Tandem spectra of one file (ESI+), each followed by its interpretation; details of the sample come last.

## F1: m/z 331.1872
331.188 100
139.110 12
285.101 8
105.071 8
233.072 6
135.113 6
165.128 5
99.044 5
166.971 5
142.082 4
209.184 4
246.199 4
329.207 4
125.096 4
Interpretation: Best ion formula, uncertain: C18H28NaO4+. Observed at 326 s.

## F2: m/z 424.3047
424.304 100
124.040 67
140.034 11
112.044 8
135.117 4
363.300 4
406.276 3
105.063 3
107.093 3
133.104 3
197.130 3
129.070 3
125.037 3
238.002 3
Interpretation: Best ion formula, uncertain: C24H42NO5+. Observed at 353 s.
Peak formulas, by exact mass: 124.040 C6H6NO2+; 129.070 C10H9+; 135.117 C10H15+; 140.034 C6H6NO3+; 424.304 precursor

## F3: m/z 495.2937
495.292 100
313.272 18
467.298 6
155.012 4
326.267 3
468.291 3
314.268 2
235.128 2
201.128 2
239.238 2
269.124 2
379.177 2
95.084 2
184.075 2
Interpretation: Best ion formula, uncertain: C26H40N4NaO4+. This ion alone may not settle the call. Observed at 351 s.
Peak formulas, by exact mass: 184.075 C12H10NO+; 201.128 C14H17O+; 239.238 C16H31O+; 467.298 C25H40N4NaO3+ (CO lost); 495.292 precursor

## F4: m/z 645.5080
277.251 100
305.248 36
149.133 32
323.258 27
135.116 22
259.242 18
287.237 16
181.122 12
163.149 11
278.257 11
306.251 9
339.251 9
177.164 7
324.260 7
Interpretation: Composition C40H69O6+; not identified further. Observed at 344 s.
Peak formulas, by exact mass: 135.116 C10H15+; 149.133 C11H17+; 163.149 C12H19+; 177.164 C13H21+; 181.122 C11H17O2+; 259.242 C19H31+; 287.237 C20H31O+; 305.248 C20H33O2+; 323.258 C20H35O3+

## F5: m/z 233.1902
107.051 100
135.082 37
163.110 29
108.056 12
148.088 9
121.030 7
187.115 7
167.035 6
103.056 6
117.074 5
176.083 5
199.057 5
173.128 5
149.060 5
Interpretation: Best ion formula, uncertain: C16H25O+. A better scan would help confirm this. Some main peaks are unassigned, so the spectrum may be mixed. Observed at 378 s.

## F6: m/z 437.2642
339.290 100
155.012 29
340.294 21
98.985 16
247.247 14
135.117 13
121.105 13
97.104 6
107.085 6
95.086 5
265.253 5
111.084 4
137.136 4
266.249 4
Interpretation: Tentatively the lipid LPA 18:1 (C21H41O7P, [M+H]+). A better scan would help confirm this. Observed at 384 s.
Peak formulas, by exact mass: 95.086 C7H11+; 98.985 H4O4P+; 107.085 C8H11+; 135.117 C10H15+; 155.012 C3H8O5P+; 265.253 C18H33O+ (C3H9O6P lost); 339.290 C21H39O3+ (H3PO4 lost)

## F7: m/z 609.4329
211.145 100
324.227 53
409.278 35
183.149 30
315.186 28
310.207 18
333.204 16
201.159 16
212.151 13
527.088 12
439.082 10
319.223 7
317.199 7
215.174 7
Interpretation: Best ion formula, uncertain: C31H57N6O6+. Observed at 357 s.
Possible structures for C31H56N6O6 [M+H]+ (probability): CCC(C)C(NC(=O)C1CCCN1)C(=O)NC(CC(C)C)C(=O)NC(C)(C)C(=O)N1CCCC1C(=O)NC(CO)C(C)C 0.31; something else 0.69
Peak formulas, by exact mass: 183.149 C10H19N2O+; 201.159 C10H21N2O2+; 211.145 C11H19N2O2+; 315.186 C22H23N2+; 319.223 C15H31N2O5+; 409.278 C16H37N6O6+

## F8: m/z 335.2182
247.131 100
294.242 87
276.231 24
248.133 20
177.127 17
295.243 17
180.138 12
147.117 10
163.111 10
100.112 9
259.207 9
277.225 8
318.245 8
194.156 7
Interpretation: Composition C18H32NaO4+; not identified further. May be an in-source fragment. Observed at 368 s.

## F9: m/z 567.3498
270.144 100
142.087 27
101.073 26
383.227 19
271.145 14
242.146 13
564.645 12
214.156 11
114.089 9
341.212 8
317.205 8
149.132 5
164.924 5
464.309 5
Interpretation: Best ion formula, uncertain: C27H47N6O7+. This spectrum alone may not be enough to confirm it. Observed at 382 s.
Peak formulas, by exact mass: 142.087 C7H12NO2+; 149.132 C11H17+; 214.156 C10H20N3O2+; 242.146 C6H20N5O5+; 341.212 C22H29O3+; 383.227 C13H31N6O7+ (C14H16 lost); 464.309 C20H42N5O7+ (C7H5N lost)

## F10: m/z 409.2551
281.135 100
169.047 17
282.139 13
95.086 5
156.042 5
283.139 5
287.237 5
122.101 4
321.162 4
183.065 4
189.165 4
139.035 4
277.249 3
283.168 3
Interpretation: Best ion formula, uncertain: C21H38NaO6+. Observed at 351 s.
Possible structures for C21H38O6 [M+Na]+ (probability): 6-deoxyerythronolide B, CCC1OC(=O)C(C)C(O)C(C)C(O)C(C)CC(C)C(=O)C(C)C(O)C1C 0.21; something else 0.79
Peak formulas, by exact mass: 95.086 C7H11+; 169.047 C6H10NaO4+; 281.135 C13H22NaO5+ (C8H16O lost); 287.237 C20H31O+ (CH7NaO5 lost)

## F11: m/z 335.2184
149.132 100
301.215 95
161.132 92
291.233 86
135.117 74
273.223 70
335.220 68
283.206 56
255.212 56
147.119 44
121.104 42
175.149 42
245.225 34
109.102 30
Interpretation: Best ion formula, uncertain: C18H32NaO4+. A better scan would help confirm this. Observed at 330 s.
Peak formulas, by exact mass: 109.102 C8H13+; 135.117 C10H15+; 149.132 C11H17+ (C7H15NaO4 lost); 161.132 C12H17+ (C6H15NaO4 lost); 175.149 C13H19+ (C5H13NaO4 lost); 335.220 precursor

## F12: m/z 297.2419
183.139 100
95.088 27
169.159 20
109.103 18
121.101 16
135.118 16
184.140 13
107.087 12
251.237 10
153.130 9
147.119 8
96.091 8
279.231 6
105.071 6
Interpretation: C18H33O3+; most likely C18H32O3 as [M+H]+. No structure assigned. Observed at 390 s.
Peak formulas, by exact mass: 105.071 C8H9+ (C10H24O3 lost); 107.087 C8H11+ (C10H22O3 lost); 121.101 C9H13+ (C9H20O3 lost); 135.118 C10H15+ (C8H18O3 lost); 169.159 C11H21O+ (C7H12O2 lost); 183.139 C11H19O2+ (C7H14O lost); 251.237 C17H31O+ (CH2O2 lost); 279.231 C18H31O2+ (H2O lost)

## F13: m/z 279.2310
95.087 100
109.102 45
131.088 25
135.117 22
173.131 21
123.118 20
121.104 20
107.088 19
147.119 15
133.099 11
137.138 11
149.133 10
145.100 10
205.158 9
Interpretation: Composition C18H31O2+; not identified further. A better scan would help confirm this. Some main peaks are unassigned, so the spectrum may be mixed. Observed at 362 s.

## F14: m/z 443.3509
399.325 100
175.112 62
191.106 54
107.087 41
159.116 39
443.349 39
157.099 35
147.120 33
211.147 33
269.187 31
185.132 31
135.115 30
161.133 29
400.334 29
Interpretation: Composition C29H47O3+; not identified further. Observed at 340 s.

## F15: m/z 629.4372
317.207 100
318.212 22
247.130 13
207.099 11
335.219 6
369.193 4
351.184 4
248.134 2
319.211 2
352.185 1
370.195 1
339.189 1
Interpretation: Best ion formula, uncertain: C36H62NaO7+. This ion alone may not settle the call. Observed at 373 s.

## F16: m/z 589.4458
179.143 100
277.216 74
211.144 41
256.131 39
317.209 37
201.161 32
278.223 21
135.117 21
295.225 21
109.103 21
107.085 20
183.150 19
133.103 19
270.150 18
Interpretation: Composition C36H61O6+; not identified further. Observed at 372 s.

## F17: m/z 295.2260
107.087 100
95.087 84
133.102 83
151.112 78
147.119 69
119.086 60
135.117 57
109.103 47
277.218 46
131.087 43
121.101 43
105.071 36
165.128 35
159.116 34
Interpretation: Best ion formula, uncertain: C18H31O3+. Observed at 369 s.
Peak formulas, by exact mass: 105.071 C8H9+ (C10H22O3 lost); 119.086 C9H11+ (C9H20O3 lost); 121.101 C9H13+ (C9H18O3 lost); 133.102 C10H13+ (C8H18O3 lost); 135.117 C10H15+ (C8H16O3 lost); 151.112 C10H15O+ (C8H16O2 lost); 159.116 C12H15+ (C6H16O3 lost); 165.128 C11H17O+ (C7H14O2 lost); 277.218 C18H29O2+ (H2O lost)

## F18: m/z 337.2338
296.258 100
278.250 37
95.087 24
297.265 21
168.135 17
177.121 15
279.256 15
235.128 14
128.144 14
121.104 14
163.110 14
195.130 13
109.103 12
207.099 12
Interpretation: Best ion formula, uncertain: C18H34NaO4+. A better scan would help confirm this. Some main peaks are unassigned, so the spectrum may be mixed. Observed at 386 s.

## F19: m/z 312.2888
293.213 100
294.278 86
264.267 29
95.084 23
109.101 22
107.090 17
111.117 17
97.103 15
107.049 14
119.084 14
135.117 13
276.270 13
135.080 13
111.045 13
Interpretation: C19H38NO2+; most likely C19H37NO2 as [M+H]+. No structure assigned. Observed at 338 s.

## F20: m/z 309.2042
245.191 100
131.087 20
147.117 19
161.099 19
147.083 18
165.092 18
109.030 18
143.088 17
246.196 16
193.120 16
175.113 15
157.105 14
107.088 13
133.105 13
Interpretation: Composition C18H29O4+; not identified further. A better scan would help confirm this. Observed at 327 s.

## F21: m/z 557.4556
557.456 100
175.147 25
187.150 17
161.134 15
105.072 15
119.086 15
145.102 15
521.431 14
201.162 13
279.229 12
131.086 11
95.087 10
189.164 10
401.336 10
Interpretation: Best ion formula, uncertain: C36H61O4+. A better scan would help confirm this. Observed at 364 s.

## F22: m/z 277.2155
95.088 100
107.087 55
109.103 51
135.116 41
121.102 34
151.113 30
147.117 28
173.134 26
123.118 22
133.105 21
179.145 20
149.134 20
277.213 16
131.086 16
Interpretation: Composition C18H29O2+; not identified further. A better scan would help confirm this. Some main peaks are unassigned, so the spectrum may be mixed. Observed at 373 s.

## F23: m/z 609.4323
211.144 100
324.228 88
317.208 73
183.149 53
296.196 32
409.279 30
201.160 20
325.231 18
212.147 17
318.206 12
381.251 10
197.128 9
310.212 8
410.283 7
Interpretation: C31H57N6O6+; most likely C31H56N6O6 as [M+H]+. No structure assigned. A better scan would help confirm this. Observed at 378 s.
Peak formulas, by exact mass: 183.149 C10H19N2O+; 197.128 C10H17N2O2+; 201.160 C10H21N2O2+; 211.144 C11H19N2O2+; 318.206 C19H28NO3+; 324.228 C17H30N3O3+; 381.251 C19H33N4O4+; 409.279 C16H37N6O6+

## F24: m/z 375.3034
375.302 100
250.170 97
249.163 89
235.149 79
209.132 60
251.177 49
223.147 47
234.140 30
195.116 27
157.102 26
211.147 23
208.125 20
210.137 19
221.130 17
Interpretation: Fragments with one fitting formula: 157.102 C12H13+. Formula: undetermined. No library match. Observed at 394 s.

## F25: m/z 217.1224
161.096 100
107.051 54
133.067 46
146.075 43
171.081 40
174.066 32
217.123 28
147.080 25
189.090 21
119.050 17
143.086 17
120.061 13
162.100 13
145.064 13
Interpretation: Composition C14H17O2+; not identified further. A better scan would help confirm this. Observed at 317 s.

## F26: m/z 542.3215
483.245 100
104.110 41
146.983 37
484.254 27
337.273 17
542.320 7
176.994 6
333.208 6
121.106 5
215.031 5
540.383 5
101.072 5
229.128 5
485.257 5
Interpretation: Best ion formula, uncertain: C26H50NNaO7P+. A better scan would help confirm this. Observed at 350 s.

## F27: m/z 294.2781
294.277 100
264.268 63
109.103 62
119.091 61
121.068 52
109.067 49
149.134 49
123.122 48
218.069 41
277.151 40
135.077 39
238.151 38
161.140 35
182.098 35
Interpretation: Best ion formula, uncertain: C19H36NO+. Observed at 338 s.

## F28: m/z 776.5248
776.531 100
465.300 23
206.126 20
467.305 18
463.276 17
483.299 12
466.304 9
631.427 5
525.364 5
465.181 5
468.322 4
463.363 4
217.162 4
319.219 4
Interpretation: C38H71N7NaO8+; most likely C38H71N7O8 as [M+Na]+. No structure assigned. This ion alone may not settle the call. Observed at 367 s.
Peak formulas, by exact mass: 319.219 C22H27N2+; 483.299 C27H42NNaO5+•; 776.531 precursor

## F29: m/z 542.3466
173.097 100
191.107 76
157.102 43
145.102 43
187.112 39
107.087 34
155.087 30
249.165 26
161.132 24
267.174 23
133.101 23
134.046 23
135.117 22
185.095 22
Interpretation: Best ion formula, uncertain: C32H48NO6+. A better scan would help confirm this. Observed at 394 s.
Peak formulas, by exact mass: 133.101 C10H13+; 134.046 C4H8NO4+; 135.117 C10H15+; 145.102 C11H13+; 157.102 C12H13+; 161.132 C12H17+; 173.097 C12H13O+; 187.112 C13H15O+; 191.107 C12H15O2+; 249.165 C19H21+; 267.174 C19H23O+

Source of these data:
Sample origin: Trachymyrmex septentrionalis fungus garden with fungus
Mass spectrometer: maXis
Material: fungus garden
Strain: JKS1884
Extract: dichloromethane-methanol 2:1
Method: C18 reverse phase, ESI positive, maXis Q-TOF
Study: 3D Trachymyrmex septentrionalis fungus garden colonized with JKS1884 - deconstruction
